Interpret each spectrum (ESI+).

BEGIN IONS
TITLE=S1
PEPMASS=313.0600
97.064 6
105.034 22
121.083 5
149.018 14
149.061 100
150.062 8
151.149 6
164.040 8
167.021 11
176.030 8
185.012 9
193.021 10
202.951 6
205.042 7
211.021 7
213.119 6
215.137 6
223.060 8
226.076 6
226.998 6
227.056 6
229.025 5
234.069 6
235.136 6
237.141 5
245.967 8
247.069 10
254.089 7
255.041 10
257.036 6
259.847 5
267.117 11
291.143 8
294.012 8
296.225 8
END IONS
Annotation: Ranked ion formulas (unconfirmed): C11H13N4O5S+, score 0.17. Eluted at 59 s.

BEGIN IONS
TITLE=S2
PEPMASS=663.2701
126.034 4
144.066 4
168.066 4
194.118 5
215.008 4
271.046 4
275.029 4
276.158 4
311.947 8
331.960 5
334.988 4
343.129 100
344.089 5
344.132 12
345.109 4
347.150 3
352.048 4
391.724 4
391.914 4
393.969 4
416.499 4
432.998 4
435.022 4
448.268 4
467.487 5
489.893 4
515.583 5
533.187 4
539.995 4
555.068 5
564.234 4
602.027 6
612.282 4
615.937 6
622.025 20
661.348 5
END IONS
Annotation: Ranked ion formulas (unconfirmed): C27H43N4O15+, score 0.09. Eluted at 137 s.

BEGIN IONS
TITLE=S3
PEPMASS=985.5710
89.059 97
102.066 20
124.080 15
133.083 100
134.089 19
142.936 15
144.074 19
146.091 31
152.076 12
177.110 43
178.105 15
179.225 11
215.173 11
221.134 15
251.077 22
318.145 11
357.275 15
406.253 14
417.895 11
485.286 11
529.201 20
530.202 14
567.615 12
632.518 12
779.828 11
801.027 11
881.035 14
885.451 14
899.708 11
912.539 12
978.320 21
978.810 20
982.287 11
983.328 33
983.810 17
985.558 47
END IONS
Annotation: By mass alone: 102.066 C3H8N3O+, 89.059 C4H9O2+. Often a marker: 89.059 (polyethylene glycol unit); isomers are possible. Eluted at 262 s.

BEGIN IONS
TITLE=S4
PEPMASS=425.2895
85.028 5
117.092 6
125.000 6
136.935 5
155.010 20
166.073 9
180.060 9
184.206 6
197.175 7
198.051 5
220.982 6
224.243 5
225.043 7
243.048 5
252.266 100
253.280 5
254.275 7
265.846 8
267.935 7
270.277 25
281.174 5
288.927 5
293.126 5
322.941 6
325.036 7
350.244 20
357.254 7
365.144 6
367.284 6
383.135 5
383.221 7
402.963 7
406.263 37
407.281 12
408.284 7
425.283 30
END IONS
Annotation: The ion is C24H41O6+. This scan alone may not settle the call. Eluted at 350 s.

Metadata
Source: Homo sapiens
MS platform: impact
Method: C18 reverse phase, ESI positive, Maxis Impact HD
Clinical group: healthy
Material: feces
Time: day 6
Extract: ethanol-water (9:1)
Dataset: Malawi Legume Study
